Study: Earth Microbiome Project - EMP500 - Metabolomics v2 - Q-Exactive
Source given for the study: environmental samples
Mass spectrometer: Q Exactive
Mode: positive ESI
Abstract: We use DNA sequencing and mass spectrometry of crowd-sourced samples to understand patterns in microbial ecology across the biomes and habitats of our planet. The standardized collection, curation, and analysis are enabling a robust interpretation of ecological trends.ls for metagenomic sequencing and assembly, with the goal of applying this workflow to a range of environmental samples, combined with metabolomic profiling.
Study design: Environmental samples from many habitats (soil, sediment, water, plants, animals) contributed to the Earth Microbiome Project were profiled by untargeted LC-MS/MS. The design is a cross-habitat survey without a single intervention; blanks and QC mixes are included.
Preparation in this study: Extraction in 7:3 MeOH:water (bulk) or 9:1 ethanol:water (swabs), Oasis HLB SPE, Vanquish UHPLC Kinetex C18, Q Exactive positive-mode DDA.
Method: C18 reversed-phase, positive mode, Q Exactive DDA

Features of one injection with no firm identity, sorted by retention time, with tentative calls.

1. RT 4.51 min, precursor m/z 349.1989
strong (>30%): 349.1986 [precursor]
medium (5-30%): 57.0704 [C4H9+] 67.0546 [C5H7+] 81.0700 [C6H9+] 91.0542 [C7H7+] 93.0699 [C7H9+] 95.0855 [C7H11+] 99.0441 [C5H7O2+] 105.0699 [C8H9+] 107.0856 [C8H11+] 109.1012 [C8H13+] 119.0855 [C9H11+] 121.1011 131.0856 133.1011 145.1012 147.1168 169.1587 [C11H21O+ (C7H9NaO4 lost)] 208.0728 219.0653 235.0601 236.0679 237.0756 247.0603 289.0706 331.2632
weak (<5%): 95.0492 [C6H7O+] 313.2518
Call: Ion C18H30NaO5+, likely [M+Na]+ of C18H30O5; structure open. A better scan would help confirm this.

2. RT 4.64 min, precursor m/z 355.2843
strong (>30%): 81.0700 [C6H9+] 201.0311 203.0279 281.0153 337.2731 [C21H37O3+ (H2O lost)]
medium (5-30%): 57.0703 [C4H9+] 67.0545 [C5H7+] 69.0702 [C5H9+] 79.0543 [C6H7+] 83.0856 [C6H11+] 85.1012 [C6H13+] 93.0698 [C7H9+] 95.0855 [C7H11+] 107.0854 [C8H11+] 109.1012 [C8H13+] 113.0961 [C7H13O+] 121.1012 127.1119 [C8H15O+] 135.1167 149.0594 [C9H9O2+] 189.0123 225.0314 227.0280 235.0097 239.0049 263.0044 309.0103 319.2625 [C21H35O2+ (2 H2O lost)]
Call: Composition C21H39O4+; not identified further.

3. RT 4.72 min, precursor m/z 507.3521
strong (>30%): 57.0703 [C4H9+] 67.0546 [C5H7+] 81.0699 [C6H9+] 93.0698 [C7H9+] 95.0855 [C7H11+] 107.0854 [C8H11+] 109.1014 [C8H13+] 119.0858 [C9H11+] 121.1011 127.1115 [C8H15O+] 131.0857 133.1011 135.1168 145.1009 181.1222 [C11H17O2+] 311.2728 [C23H35+ (C3H16O9 lost)] 329.2837 [C23H37O+ (C3H14O8 lost)] 347.2940 [C23H39O2+ (C3H12O7 lost)] 375.2910 393.2988 [C24H41O4+ (C2H10O5 lost)]
medium (5-30%): 83.0856 [C6H11+] 97.0648 [C6H9O+] 147.1165 149.1322 [C11H17+] 161.1321 163.1479 [C12H19+] 173.1319 [C13H17+] 187.1483 [C14H19+]
Call: Ion formula probably C26H51O9+. Another ion of the same compound would help confirm this.

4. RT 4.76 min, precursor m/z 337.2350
strong (>30%): 57.0703 [C4H9+] 81.0700 [C6H9+] 95.0855 [C7H11+] 319.2628 337.2345 [precursor]
medium (5-30%): 55.0547 [C4H7+] 67.0545 [C5H7+] 69.0702 [C5H9+] 71.0858 [C5H11+] 79.0544 [C6H7+] 83.0856 [C6H11+] 93.0698 [C7H9+] 97.1011 [C7H13+] 105.0700 [C8H9+] 107.0854 [C8H11+] 109.1011 [C8H13+] 119.0855 [C9H11+] 121.1011 125.0960 [C8H13O+] 127.1116 [C8H15O+] 133.1012 135.1167 139.1115 [C9H15O+ (C9H19NaO3 lost)] 141.1273 [C9H17O+ (C9H17NaO3 lost)] 193.1584 [C13H21O+ (C5H13NaO3 lost)] 301.0711 302.0779 319.2246 [C18H32NaO3+ (H2O lost)]
Call: Ion formula probably C18H34NaO4+. This spectrum alone may not be enough to confirm it.

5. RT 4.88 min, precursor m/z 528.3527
strong (>30%): 236.1491 [C10H22NO5+]
medium (5-30%): 58.0655 [C3H8N+] 60.0811 [C3H10N+] 144.1018 [C7H14NO2+] 423.2740 [C24H39O6+ (C4H11NO2 lost)] 510.3406 [C28H48NO7+ (H2O lost)] 528.3513 [precursor]
weak (<5%): 451.2678 [C25H39O7+ (C3H11NO lost)] 496.3638
Call: A weak lead: LDGTS 18:3;O2, C28H49NO8, [M+H]+.

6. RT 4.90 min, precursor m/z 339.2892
strong (>30%): 67.0545 [C5H7+] 81.0700 [C6H9+] 95.0855 [C7H11+] 109.1012 [C8H13+] 285.0391 303.0497 321.2785 [C21H37O2+ (H2O lost)]
medium (5-30%): 55.0548 [C4H7+] 57.0339 [C3H5O+] 57.0703 [C4H9+] 69.0701 [C5H9+] 71.0857 [C5H11+] 79.0544 [C6H7+] 83.0856 [C6H11+] 91.0542 [C7H7+] 93.0698 [C7H9+] 107.0854 [C8H11+] 111.0800 [C7H11O+] 119.0856 [C9H11+] 121.1010 123.1166 127.1114 [C8H15O+] 133.1010 135.1167 141.1271 [C9H17O+ (C12H22O2 lost)] 147.1171 149.1321 [C11H17+ (C10H22O3 lost)] 161.1322
Call: Composition C21H39O3+; not identified further.

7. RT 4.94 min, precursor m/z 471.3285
strong (>30%): 471.3288 [precursor]
medium (5-30%): 409.3282 [C23H46NaO4+ (CH2O3 lost)] 425.3233 [C23H46NaO5+ (CH2O2 lost)] 453.3187 [C24H46NaO6+ (H2O lost)]
Call: Ion formula probably C24H48NaO7+.

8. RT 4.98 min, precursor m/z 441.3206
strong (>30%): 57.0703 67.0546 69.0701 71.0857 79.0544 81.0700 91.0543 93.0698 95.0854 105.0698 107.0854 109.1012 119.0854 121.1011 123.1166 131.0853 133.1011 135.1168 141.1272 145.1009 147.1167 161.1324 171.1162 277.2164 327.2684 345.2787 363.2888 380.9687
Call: Formula candidates: C25H45O6+, score 0.84. Top candidate: [M+H]+ of C25H44O6. Assuming C25H45O6+: assigned ions: 363.2888 C23H39O3+, 345.2787 C23H37O2+, 327.2684 C23H35O+, 277.2164 C18H29O2+, 171.1162 C13H15+, 141.1272 C9H17O+, 119.0854 C9H11+, 109.1012 C8H13+, 107.0854 C8H11+, 105.0698 C8H9+, 95.0854 C7H11+, 93.0698 C7H9+, 91.0543 C7H7+, 81.0700 C6H9+, 79.0544 C6H7+, 71.0857 C5H11+, 69.0701 C5H9+, 67.0546 C5H7+, 57.0703 C4H9+.

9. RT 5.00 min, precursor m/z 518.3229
strong (>30%): 184.0732
medium (5-30%): 86.0964 [C5H12N+] 104.1069 [C5H14NO+]
weak (<5%): 124.9997
Call: Ion formula probably C24H50NNaO7P+. Likely class: Glycerophospholipids. Another ion of the same compound would help confirm this.

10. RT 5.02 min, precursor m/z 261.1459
strong (>30%): 261.1462 [precursor]
medium (5-30%): 67.0544 [C5H7+ (C9H15NaO3 lost)] 79.0543 [C6H7+ (C8H15NaO3 lost)] 81.0699 [C6H9+ (C8H13NaO3 lost)] 91.0542 [C7H7+ (C7H15NaO3 lost)] 93.0699 [C7H9+ (C7H13NaO3 lost)] 95.0855 [C7H11+ (C7H11NaO3 lost)] 107.0853 [C8H11+ (C6H11NaO3 lost)] 119.0857 [C9H11+ (C5H11NaO3 lost)] 121.1011 131.0852 133.1013 135.1167 145.1010 147.1164 149.1323 [C11H17+ (C3H5NaO3 lost)] 243.2101
weak (<5%): 57.0703 [C4H9+] 105.0698 [C8H9+ (C6H13NaO3 lost)] 109.1011 [C8H13+ (C6H9NaO3 lost)] 117.0696 [C9H9+ (C5H13NaO3 lost)] 135.0803 [C9H11O+ (C5H11NaO2 lost)] 149.0963 [C10H13O+ (C4H9NaO2 lost)] 159.1165 [C12H15+ (C2H7NaO3 lost)] 161.1323 163.1479 [C12H19+ (C2H3NaO3 lost)] 173.1330 [C13H17+ (CH5NaO3 lost)] 243.1739
Call: Ion formula probably C14H22NaO3+.

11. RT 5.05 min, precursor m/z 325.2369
strong (>30%): 67.0545 [C5H7+] 79.0543 [C6H7+] 81.0700 [C6H9+] 93.0699 [C7H9+] 95.0855 [C7H11+] 107.0854 [C8H11+] 109.1011 [C8H13+] 121.1011 123.1167 133.1010 135.1167 149.1324 [C11H17+ (C8H16O4 lost)] 159.1167 [C12H15+ (C7H18O4 lost)] 215.1794 [C16H23+ (C3H10O4 lost)] 233.1899 [C16H25O+ (C3H8O3 lost)]
medium (5-30%): 57.0703 [C4H9+] 69.0701 [C5H9+] 83.0856 [C6H11+] 91.0541 [C7H7+] 99.0804 [C6H11O+] 105.0698 [C8H9+] 119.0854 [C9H11+] 131.0854 145.1010 147.1167 173.1323 [C13H17+ (C6H16O4 lost)] 205.1948 [C15H25+ (C4H8O4 lost)] 325.2373 [precursor]
Call: Likely the lipid MG 16:3 (C19H32O4, [M+H]+).

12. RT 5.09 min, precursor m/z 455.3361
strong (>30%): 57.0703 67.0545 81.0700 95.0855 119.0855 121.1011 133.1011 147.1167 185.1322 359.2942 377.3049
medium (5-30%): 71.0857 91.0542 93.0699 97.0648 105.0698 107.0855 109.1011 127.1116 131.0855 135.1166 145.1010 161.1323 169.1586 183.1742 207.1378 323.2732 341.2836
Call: Formula candidates: C26H47O6+, score 0.90. Top candidate: [M+H]+ of C26H46O6. Assuming C26H47O6+: fragments: 377.3049 C24H41O3+, 359.2942 C24H39O2+, 341.2836 C24H37O+, 323.2732 C24H35+, 207.1378 C13H19O2+, 185.1322 C14H17+, 183.1742 C12H23O+, 169.1586 C11H21O+, 127.1116 C8H15O+, 119.0855 C9H11+, 109.1011 C8H13+, 107.0855 C8H11+, 105.0698 C8H9+, 97.0648 C6H9O+, 95.0855 C7H11+, 93.0699 C7H9+, 91.0542 C7H7+, 81.0700 C6H9+, 71.0857 C5H11+, 67.0545 C5H7+, 57.0703 C4H9+. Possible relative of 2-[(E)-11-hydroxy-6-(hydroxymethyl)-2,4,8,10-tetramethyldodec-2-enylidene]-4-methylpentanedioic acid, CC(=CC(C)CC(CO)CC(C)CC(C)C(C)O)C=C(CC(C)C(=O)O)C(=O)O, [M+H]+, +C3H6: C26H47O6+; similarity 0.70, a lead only.

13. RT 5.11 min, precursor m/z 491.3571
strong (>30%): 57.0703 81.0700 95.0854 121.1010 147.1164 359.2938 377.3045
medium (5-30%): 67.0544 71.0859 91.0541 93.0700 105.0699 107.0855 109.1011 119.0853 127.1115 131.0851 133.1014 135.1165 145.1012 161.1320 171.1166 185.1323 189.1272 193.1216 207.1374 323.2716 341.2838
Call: Formula candidates: C26H51O8+, score 0.85. Top candidate: [M+H]+ of C26H50O8. Assuming C26H51O8+: assigned ions: 377.3045 C24H41O3+, 359.2938 C24H39O2+, 341.2838 C24H37O+, 207.1374 C13H19O2+, 193.1216 C12H17O2+, 189.1272 C13H17O+, 185.1323 C14H17+, 171.1166 C13H15+, 127.1115 C8H15O+, 119.0853 C9H11+, 109.1011 C8H13+, 107.0855 C8H11+, 105.0699 C8H9+, 95.0854 C7H11+, 93.0700 C7H9+, 91.0541 C7H7+, 81.0700 C6H9+, 71.0859 C5H11+, 67.0544 C5H7+, 57.0703 C4H9+.

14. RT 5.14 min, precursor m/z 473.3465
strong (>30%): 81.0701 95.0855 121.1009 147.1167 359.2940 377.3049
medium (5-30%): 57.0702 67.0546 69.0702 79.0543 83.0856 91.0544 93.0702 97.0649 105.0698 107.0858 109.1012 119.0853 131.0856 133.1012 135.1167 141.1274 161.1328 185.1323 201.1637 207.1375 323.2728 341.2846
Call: Formula candidates: C26H49O7+, score 0.80. Top candidate: [M+H]+ of C26H48O7. Assuming C26H49O7+: peaks explained: 377.3049 C24H41O3+, 359.2940 C24H39O2+, 341.2846 C24H37O+, 323.2728 C24H35+, 207.1375 C13H19O2+, 201.1637 C15H21+, 185.1323 C14H17+, 141.1274 C9H17O+, 119.0853 C9H11+, 109.1012 C8H13+, 107.0858 C8H11+, 105.0698 C8H9+, 97.0649 C6H9O+, 95.0855 C7H11+, 93.0702 C7H9+, 91.0544 C7H7+, 83.0856 C6H11+, 81.0701 C6H9+, 79.0543 C6H7+, 69.0702 C5H9+, 67.0546 C5H7+, 57.0702 C4H9+.

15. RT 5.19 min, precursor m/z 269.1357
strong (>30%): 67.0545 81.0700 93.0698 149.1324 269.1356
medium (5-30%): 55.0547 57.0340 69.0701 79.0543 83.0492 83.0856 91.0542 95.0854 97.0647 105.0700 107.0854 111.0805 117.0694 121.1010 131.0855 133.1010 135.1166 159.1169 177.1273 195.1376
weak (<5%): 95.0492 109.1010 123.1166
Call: Ion formula probably C18H19O2+. The selected precursor is its M+2 isotope peak.

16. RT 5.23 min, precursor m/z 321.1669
strong (>30%): 81.0700 [C6H9+] 95.0854 [C7H11+] 321.1674 [precursor]
medium (5-30%): 55.0546 [C4H7+] 57.0704 [C4H9+] 67.0545 [C5H7+] 69.0702 [C5H9+] 79.0543 [C6H7+] 83.0855 [C6H11+] 91.0541 [C7H7+] 93.0698 [C7H9+] 97.0646 [C6H9O+] 97.1011 [C7H13+] 105.0698 [C8H9+] 107.0854 [C8H11+] 109.1012 [C8H13+] 119.0854 [C9H11+] 121.1011 131.0855 133.1012 135.1166 145.1010 149.0960 [C10H13O+ (C6H13NaO4 lost)] 159.1170 [C12H15+ (C4H11NaO5 lost)] 187.1481 [C14H19+ (C2H7NaO5 lost)] 229.1585 [C16H21O+ (H5NaO4 lost)] 275.2007 289.1797
Call: Ion C16H26NaO5+, likely [M+Na]+ of C16H26O5; structure open.
Candidates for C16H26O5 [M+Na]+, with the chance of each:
- 10% CC1CCC2C(C)C(O)OC3OC4(C)CCC1C32COO4
- 6% Artemether, COC1OC2OC3(C)CCC4C(C)CCC(C1C)C24OO3
- 84% something else

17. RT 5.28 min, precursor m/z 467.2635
strong (>30%): 61.0288 [C2H5O2+] 67.0545 [C5H7+] 73.0286 [C3H5O2+] 79.0543 [C6H7+] 81.0700 [C6H9+] 85.0285 [C4H5O2+] 91.0389 [C3H7O3+] 91.0542 [C7H7+] 93.0699 [C7H9+] 95.0854 [C7H11+] 97.0284 [C5H5O2+] 105.0698 [C8H9+] 107.0855 [C8H11+] 119.0855 [C9H11+] 121.1011 127.0389 [C6H7O3+] 133.1010 147.1167 305.2109 [C19H29O3+ (C6H10O5 lost)]
medium (5-30%): 57.0340 [C3H5O+] 69.0337 [C4H5O+] 131.0856 135.1167 145.1011 171.1167 [C13H15+] 189.1633 [C14H21+] 213.1633 [C16H21+] 236.1492
Call: Likely the lipid MGMG 16:4 (C25H40O9, [M+H-H2O]+).

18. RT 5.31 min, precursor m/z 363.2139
strong (>30%): 363.2140 [precursor]
medium (5-30%): 81.0699 [C6H9+] 235.0601 239.1253 [C11H20NaO4+ (C8H12O lost)] 275.1615 [C15H24NaO3+ (C4H8O2 lost)]
weak (<5%): 57.0703 [C4H9+] 67.0546 [C5H7+] 69.0701 [C5H9+] 79.0545 [C6H7+] 83.0855 [C6H11+] 91.0541 [C7H7+] 93.0697 [C7H9+] 95.0854 [C7H11+] 105.0697 [C8H9+] 107.0853 [C8H11+] 109.1010 [C8H13+] 119.0853 [C9H11+] 121.1013 123.1166 131.0851 133.1009 135.1166 145.1009 147.1163 275.0917 288.9839 345.2032 [C19H30NaO4+ (H2O lost)] 345.2766
Call: Composition C19H32NaO5+; not identified further. Another ion of the same compound would help confirm this.

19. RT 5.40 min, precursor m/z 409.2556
strong (>30%): 81.0700 [C6H9+] 95.0855 [C7H11+] 133.1010 147.1167 373.3099 409.2551 [precursor]
medium (5-30%): 57.0703 [C4H9+] 67.0545 [C5H7+] 69.0702 [C5H9+] 71.0858 [C5H11+] 79.0543 [C6H7+] 91.0542 [C7H7+] 93.0698 [C7H9+] 97.0648 [C6H9O+] 105.0699 [C8H9+] 107.0855 [C8H11+] 109.1012 [C8H13+] 119.0854 [C9H11+] 121.1011 131.0855 135.1167 145.1010 157.1012 [C12H13+] 161.1324 185.1322 [C14H17+] 337.2887 355.2994 391.3206
Call: Ion C21H38NaO6+, likely [M+Na]+ of C21H38O6; structure open.
